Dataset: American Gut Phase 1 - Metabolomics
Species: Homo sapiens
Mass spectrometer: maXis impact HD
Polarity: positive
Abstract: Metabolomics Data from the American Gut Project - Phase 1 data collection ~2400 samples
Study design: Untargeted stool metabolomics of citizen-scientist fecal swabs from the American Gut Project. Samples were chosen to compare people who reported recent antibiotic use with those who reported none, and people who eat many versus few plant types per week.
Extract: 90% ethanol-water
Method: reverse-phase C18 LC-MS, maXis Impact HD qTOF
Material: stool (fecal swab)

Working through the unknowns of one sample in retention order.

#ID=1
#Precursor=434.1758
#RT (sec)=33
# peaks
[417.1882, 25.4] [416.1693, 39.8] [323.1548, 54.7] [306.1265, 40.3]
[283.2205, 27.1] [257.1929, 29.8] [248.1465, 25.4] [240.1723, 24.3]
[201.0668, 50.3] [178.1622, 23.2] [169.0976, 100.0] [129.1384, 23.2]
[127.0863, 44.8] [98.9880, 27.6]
Fragments with one fitting formula: 129.1384 C7H17N2+.

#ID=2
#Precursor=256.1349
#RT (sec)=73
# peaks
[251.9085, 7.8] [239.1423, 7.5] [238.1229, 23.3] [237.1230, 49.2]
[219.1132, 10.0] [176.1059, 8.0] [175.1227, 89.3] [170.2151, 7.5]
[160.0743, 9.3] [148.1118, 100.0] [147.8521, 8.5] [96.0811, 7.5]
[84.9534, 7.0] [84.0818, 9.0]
Neutral losses: H2O to 238.1229. Fragments with one fitting formula: 148.1118 C10H14N+, 96.0811 C6H10N+.

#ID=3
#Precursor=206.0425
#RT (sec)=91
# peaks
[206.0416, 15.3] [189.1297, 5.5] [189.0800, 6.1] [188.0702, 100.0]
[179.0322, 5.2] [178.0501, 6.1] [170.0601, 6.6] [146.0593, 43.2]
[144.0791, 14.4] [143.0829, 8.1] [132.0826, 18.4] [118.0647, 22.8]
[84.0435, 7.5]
Fragments with one fitting formula: 118.0647 C8H8N+, 84.0435 C4H6NO+.

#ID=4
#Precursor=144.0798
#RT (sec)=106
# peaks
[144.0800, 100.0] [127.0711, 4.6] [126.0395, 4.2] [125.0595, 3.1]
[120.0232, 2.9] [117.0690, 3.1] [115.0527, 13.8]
Tentative composition C10H10N+. A better scan would help confirm this.

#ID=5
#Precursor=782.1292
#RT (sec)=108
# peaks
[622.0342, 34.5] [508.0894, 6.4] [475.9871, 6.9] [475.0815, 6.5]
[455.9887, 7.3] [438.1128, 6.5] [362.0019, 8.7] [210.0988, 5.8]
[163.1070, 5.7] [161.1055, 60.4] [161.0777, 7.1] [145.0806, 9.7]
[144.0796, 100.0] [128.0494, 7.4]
Fragments with one fitting formula: 163.1070 C6H15N2O3+, 144.0796 C10H10N+, 128.0494 C9H6N+.

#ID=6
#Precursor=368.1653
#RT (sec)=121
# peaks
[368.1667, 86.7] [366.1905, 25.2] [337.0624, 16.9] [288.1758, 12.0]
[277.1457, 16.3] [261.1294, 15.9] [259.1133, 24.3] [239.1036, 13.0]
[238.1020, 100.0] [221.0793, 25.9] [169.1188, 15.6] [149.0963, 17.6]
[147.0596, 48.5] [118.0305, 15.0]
Fragments with one fitting formula: 149.0963 C10H13O+.

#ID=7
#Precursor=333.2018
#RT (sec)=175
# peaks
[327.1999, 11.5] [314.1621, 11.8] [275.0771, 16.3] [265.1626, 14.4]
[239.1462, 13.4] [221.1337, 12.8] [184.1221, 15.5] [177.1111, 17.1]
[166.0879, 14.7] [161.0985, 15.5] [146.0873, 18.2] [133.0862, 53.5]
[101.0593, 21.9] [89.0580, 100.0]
Fragments with one fitting formula: 133.0862 C6H13O3+.

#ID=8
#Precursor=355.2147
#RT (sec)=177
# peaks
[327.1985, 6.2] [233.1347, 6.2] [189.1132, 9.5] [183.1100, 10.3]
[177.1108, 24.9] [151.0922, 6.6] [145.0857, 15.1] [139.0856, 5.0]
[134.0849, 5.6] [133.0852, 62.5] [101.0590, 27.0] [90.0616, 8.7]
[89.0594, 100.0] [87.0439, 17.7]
Fragments with one fitting formula: 89.0594 C4H9O2+, 87.0439 C4H7O2+.

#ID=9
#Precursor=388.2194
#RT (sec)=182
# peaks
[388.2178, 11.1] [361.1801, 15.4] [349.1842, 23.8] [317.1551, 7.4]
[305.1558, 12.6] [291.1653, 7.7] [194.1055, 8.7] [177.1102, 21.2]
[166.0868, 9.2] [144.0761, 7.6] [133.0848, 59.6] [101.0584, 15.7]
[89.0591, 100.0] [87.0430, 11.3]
Fragments with one fitting formula: 166.0868 C9H12NO2+, 144.0761 C5H10N3O2+, 89.0591 C4H9O2+, 87.0430 C4H7O2+.

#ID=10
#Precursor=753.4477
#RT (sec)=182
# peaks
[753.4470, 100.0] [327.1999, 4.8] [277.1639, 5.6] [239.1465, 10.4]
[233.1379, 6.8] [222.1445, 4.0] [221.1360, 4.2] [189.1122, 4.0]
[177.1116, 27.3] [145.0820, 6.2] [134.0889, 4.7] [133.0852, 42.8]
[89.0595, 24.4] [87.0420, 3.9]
Tentative composition C33H69O18+. Estimated probability 0.56.
Annotated peaks: 89.0595 C4H9O2+; 133.0852 C6H13O3+; 177.1116 C8H17O4+; 189.1122 C9H17O4+; 233.1379 C11H21O5+; 277.1639 C13H25O6+; 327.1999 C14H31O8+; 753.4470 C33H69O18+ (precursor)

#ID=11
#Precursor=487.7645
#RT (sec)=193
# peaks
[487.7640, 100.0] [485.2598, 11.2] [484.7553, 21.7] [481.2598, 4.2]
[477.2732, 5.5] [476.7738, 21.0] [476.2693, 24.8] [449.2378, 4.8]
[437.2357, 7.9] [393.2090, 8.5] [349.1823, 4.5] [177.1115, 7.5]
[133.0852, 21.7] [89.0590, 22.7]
Fragments with one fitting formula: 89.0590 C4H9O2+.

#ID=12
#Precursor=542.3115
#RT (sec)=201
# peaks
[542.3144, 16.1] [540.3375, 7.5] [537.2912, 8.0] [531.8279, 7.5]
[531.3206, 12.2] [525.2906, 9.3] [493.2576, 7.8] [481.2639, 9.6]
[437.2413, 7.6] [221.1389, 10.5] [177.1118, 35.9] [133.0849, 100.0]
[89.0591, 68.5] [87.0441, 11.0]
Fragments with one fitting formula: 89.0591 C4H9O2+, 87.0441 C4H7O2+.

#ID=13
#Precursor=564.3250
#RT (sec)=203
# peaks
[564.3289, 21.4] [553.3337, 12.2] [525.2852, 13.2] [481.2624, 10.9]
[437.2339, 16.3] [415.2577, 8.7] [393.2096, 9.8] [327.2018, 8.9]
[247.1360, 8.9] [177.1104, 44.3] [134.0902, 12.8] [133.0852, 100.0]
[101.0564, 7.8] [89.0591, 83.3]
Fragments with one fitting formula: 89.0591 C4H9O2+.

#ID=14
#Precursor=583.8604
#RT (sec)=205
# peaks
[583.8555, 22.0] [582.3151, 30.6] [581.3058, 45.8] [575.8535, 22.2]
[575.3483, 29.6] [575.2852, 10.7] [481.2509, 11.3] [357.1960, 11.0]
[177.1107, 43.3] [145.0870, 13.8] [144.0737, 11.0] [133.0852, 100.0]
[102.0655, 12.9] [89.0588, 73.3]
Fragments with one fitting formula: 102.0655 C3H8N3O+, 89.0588 C4H9O2+.

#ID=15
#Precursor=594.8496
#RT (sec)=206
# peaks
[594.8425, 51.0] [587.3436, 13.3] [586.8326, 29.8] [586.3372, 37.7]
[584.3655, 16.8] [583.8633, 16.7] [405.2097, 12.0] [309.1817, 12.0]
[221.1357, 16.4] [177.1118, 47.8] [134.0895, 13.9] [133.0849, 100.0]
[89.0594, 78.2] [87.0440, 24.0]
Fragments with one fitting formula: 89.0594 C4H9O2+, 87.0440 C4H7O2+.

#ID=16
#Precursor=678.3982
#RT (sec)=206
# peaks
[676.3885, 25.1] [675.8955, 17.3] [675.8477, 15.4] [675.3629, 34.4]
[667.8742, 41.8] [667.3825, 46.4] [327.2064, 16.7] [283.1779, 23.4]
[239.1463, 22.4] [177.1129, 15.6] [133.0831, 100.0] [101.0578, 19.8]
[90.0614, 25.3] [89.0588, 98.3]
Fragments with one fitting formula: 89.0588 C4H9O2+.

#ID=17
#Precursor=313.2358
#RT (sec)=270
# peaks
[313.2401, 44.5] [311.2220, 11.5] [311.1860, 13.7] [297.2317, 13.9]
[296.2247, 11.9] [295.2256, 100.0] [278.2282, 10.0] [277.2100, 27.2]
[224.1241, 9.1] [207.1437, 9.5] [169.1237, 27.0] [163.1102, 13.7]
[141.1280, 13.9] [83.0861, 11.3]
C18H33O4+; most likely C18H32O4 as [M+H]+. No structure assigned. A better scan would help confirm this. Estimated probability 0.73.
Annotated peaks: 83.0861 C6H11+; 141.1280 C9H17O+; 295.2256 C18H31O3+; 313.2401 C18H33O4+ (precursor)

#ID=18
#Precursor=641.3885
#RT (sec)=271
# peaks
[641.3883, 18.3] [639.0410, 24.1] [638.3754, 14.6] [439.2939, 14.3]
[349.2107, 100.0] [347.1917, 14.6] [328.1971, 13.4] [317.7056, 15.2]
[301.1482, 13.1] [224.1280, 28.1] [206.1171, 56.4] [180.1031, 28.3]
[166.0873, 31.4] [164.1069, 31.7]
Tentative composition C35H53N4O7+. A better scan would help confirm this. Estimated probability 0.57.
Annotated peaks: 164.1069 C10H14NO+; 206.1171 C12H16NO2+; 224.1280 C12H18NO3+; 301.1482 C12H21N4O5+; 328.1971 C16H28N2O5+•; 347.1917 C14H27N4O6+; 349.2107 C19H29N2O4+; 439.2939 C27H39N2O3+; 641.3883 C35H53N4O7+ (precursor)

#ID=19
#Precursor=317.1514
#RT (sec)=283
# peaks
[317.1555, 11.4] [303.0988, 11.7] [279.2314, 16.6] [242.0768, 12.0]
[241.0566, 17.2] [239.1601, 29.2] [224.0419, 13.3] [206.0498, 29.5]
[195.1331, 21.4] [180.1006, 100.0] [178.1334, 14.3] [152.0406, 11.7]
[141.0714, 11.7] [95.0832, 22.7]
Unassigned.

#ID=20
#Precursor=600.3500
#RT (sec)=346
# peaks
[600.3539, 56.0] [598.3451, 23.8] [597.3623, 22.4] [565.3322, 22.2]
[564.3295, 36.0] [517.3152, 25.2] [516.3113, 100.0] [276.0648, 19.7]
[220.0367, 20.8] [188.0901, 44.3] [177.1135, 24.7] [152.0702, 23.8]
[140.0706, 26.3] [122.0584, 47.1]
Neutral losses: 2 H2O to 564.3295. Fragments with one fitting formula: 140.0706 C7H10NO2+.

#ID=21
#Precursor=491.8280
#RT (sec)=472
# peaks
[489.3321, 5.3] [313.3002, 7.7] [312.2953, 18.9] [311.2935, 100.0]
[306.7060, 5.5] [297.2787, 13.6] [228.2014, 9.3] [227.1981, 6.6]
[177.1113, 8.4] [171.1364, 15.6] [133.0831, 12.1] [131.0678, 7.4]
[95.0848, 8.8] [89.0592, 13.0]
Fragments with one fitting formula: 95.0848 C7H11+, 89.0592 C4H9O2+.
